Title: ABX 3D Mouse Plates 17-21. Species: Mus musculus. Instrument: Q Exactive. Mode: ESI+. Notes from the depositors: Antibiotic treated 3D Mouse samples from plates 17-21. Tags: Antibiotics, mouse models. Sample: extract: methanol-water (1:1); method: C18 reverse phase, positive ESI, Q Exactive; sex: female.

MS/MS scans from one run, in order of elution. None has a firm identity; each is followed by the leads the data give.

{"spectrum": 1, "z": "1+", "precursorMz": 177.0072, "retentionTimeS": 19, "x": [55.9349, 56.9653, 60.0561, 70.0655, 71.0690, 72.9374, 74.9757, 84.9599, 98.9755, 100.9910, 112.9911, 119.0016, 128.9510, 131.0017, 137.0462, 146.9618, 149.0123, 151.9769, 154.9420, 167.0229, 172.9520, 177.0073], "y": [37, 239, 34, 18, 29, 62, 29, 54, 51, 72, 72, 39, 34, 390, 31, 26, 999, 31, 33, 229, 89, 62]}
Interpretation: Likely metal adduct ion. Confidence 0.88.

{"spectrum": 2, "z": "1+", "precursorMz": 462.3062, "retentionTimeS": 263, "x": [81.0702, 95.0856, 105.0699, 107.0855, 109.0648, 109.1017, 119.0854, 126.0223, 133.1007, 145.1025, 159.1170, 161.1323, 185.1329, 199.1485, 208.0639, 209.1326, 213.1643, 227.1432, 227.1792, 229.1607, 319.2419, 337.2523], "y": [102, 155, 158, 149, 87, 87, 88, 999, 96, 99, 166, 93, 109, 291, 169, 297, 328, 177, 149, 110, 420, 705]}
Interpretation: Fragments with one fitting formula: 161.1323 C12H17+, 159.1170 C12H15+, 133.1007 C10H13+, 119.0854 C9H11+, 109.1017 C8H13+, 109.0648 C7H9O+, 107.0855 C8H11+, 105.0699 C8H9+, 95.0856 C7H11+, 81.0702 C6H9+.

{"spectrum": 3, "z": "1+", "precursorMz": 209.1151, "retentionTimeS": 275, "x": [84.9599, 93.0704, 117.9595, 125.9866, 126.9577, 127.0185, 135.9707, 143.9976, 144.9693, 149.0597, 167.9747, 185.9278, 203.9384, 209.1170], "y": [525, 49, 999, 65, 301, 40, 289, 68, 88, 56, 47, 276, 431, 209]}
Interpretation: Ion formula probably C10H18NaO3+. This spectrum alone may not be enough to confirm it. Much of the strong signal is not assigned to this ion.

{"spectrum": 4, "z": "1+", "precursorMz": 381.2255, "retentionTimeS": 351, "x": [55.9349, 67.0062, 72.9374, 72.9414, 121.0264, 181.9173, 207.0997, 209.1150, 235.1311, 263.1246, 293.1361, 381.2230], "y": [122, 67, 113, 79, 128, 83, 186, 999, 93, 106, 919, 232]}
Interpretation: Ranked ion formulas (unconfirmed): C19H34NaO6+ (score 0.18, explains 69%).

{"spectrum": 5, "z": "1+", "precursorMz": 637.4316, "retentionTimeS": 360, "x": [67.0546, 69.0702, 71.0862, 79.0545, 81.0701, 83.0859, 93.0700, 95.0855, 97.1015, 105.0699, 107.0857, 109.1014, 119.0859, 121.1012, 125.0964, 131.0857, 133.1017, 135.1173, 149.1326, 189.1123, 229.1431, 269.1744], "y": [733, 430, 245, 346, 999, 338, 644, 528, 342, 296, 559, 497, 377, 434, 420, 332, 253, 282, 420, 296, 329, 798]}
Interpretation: Ion formula probably C36H61O9+. Another ion of the same compound would help confirm this. Confidence 0.60.
Assigned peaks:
269.1744 C15H25O4+
229.1431 C12H21O4+
189.1123 C9H17O4+
149.1326 C11H17+
135.1173 C10H15+
133.1017 C10H13+
131.0857 C10H11+
125.0964 C8H13O+
121.1012 C9H13+
119.0859 C9H11+
109.1014 C8H13+
107.0857 C8H11+
105.0699 C8H9+
97.1015 C7H13+
95.0855 C7H11+
93.0700 C7H9+
83.0859 C6H11+
81.0701 C6H9+
79.0545 C6H7+
71.0862 C5H11+
69.0702 C5H9+
67.0546 C5H7+

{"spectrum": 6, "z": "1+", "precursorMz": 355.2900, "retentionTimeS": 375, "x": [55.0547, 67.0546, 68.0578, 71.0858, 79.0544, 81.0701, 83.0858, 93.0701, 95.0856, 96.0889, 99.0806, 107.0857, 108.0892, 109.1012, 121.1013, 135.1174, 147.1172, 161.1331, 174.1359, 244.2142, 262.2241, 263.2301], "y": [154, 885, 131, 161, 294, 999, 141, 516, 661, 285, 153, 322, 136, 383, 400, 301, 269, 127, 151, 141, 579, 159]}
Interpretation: Fragments with one fitting formula: 147.1172 C11H15+, 135.1174 C10H15+, 121.1013 C9H13+, 109.1012 C8H13+, 107.0857 C8H11+, 99.0806 C6H11O+, 95.0856 C7H11+, 93.0701 C7H9+, 83.0858 C6H11+, 81.0701 C6H9+, 79.0544 C6H7+, 71.0858 C5H11+, 67.0546 C5H7+, 55.0547 C4H7+.

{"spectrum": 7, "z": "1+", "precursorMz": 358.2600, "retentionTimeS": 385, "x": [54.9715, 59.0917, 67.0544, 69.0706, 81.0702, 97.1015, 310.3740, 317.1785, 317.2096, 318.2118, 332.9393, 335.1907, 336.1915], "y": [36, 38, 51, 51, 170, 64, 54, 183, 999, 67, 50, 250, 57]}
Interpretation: Ion formula probably C19H36NO5+. Another ion of the same compound would help confirm this. Much of the strong signal is not assigned to this ion.

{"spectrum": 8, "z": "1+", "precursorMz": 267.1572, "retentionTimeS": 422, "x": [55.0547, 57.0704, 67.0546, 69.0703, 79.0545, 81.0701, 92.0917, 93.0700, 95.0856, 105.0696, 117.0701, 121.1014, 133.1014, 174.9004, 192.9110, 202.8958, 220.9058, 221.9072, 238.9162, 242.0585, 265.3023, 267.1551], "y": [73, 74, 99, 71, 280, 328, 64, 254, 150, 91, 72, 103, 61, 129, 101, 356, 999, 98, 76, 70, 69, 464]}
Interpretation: Fragments with one fitting formula: 105.0696 C8H9+, 95.0856 C7H11+, 93.0700 C7H9+, 81.0701 C6H9+, 69.0703 C5H9+, 67.0546 C5H7+, 57.0704 C4H9+, 55.0547 C4H7+.

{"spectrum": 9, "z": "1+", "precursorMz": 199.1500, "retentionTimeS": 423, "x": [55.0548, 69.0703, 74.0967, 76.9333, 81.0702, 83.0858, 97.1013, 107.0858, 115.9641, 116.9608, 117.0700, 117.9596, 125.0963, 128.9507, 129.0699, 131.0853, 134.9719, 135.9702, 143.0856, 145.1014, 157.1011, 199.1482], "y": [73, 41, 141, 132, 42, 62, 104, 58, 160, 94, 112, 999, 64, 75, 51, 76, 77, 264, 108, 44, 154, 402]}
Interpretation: Fragments with one fitting formula: 157.1011 C12H13+, 143.0856 C11H11+, 129.0699 C10H9+, 117.0700 C9H9+, 107.0858 C8H11+, 97.1013 C7H13+, 83.0858 C6H11+, 55.0548 C4H7+.

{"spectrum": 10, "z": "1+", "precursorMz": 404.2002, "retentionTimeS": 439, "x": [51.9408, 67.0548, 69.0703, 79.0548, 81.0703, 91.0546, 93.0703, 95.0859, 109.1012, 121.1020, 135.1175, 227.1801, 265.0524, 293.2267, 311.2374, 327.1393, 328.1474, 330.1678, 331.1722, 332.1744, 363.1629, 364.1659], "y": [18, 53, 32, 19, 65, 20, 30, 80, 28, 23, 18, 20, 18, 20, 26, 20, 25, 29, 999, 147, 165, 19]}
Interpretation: Fragments with one fitting formula: 95.0859 C7H11+, 81.0703 C6H9+, 67.0548 C5H7+.

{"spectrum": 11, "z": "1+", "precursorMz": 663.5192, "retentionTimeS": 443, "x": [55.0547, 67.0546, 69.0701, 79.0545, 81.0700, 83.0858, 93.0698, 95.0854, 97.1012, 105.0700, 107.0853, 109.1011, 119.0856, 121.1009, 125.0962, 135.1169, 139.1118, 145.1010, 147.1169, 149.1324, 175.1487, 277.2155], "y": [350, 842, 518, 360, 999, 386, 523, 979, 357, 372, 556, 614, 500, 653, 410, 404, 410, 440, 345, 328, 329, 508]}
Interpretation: Ranked ion formulas (unconfirmed): C40H71O7+ (score 0.86, explains 100%). Top candidate: [M+H]+ of C40H70O7. Under C40H71O7+: fragment formulas: 277.2155 C18H29O2+, 175.1487 C13H19+, 149.1324 C11H17+, 147.1169 C11H15+, 145.1010 C11H13+, 139.1118 C9H15O+, 135.1169 C10H15+, 125.0962 C8H13O+, 121.1009 C9H13+, 119.0856 C9H11+, 109.1011 C8H13+, 107.0853 C8H11+, 105.0700 C8H9+, 97.1012 C7H13+, 95.0854 C7H11+, 93.0698 C7H9+, 83.0858 C6H11+, 81.0700 C6H9+, 79.0545 C6H7+, 69.0701 C5H9+, 67.0546 C5H7+, 55.0547 C4H7+.

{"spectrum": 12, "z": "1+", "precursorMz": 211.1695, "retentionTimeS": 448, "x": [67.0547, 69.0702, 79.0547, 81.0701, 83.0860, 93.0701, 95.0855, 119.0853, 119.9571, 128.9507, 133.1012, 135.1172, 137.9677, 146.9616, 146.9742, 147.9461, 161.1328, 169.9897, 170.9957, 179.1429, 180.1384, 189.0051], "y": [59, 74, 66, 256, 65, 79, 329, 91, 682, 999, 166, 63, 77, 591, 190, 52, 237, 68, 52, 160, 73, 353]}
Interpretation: Likely inorganic or metal-containing ion. Confidence 0.80.

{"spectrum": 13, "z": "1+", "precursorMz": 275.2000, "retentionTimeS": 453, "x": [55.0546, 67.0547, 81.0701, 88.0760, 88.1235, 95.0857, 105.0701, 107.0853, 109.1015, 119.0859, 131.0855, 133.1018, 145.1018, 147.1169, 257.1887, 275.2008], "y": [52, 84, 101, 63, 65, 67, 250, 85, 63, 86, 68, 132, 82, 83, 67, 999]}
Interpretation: Ion formula probably C18H27O2+. This scan alone may not settle the call. Confidence 0.76.
Assigned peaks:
275.2008 C18H27O2+ (precursor)
147.1169 C11H15+
145.1018 C11H13+
133.1018 C10H13+
131.0855 C10H11+
119.0859 C9H11+
109.1015 C8H13+
107.0853 C8H11+
105.0701 C8H9+
95.0857 C7H11+
81.0701 C6H9+
67.0547 C5H7+
55.0546 C4H7+

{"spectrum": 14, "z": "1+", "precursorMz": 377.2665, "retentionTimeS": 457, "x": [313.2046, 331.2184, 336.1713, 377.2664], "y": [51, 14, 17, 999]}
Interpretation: Composition C21H38NaO4+; not identified further. Another ion of the same compound would help confirm this.

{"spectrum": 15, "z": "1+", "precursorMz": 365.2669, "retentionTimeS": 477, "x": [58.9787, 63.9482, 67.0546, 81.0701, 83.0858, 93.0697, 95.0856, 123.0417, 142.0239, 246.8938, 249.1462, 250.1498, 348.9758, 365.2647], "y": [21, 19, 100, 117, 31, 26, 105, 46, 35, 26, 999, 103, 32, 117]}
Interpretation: Ranked ion formulas (unconfirmed): C20H38NaO4+ (score 0.11, explains 74%). Fragments with one fitting formula: 95.0856 C7H11+, 81.0701 C6H9+, 67.0546 C5H7+.

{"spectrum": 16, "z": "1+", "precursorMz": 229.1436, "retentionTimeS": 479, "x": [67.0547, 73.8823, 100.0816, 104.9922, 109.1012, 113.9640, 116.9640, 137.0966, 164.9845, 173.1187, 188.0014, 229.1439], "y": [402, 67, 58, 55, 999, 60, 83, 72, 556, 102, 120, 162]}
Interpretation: Ion formula probably C12H21O4+. Confidence 0.75.
Assigned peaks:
229.1439 C12H21O4+ (precursor)
137.0966 C9H13O+
109.1012 C8H13+
67.0547 C5H7+
Ranked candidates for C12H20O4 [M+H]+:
COC(=O)C1CCC(C)(C(=O)OC)C1(C)C: 0.11
dimethyl (E)-3,7-dimethyloct-2-enedioate, COC(=O)C=C(C)CCCC(C)C(=O)OC: 0.07
none of these: 0.82
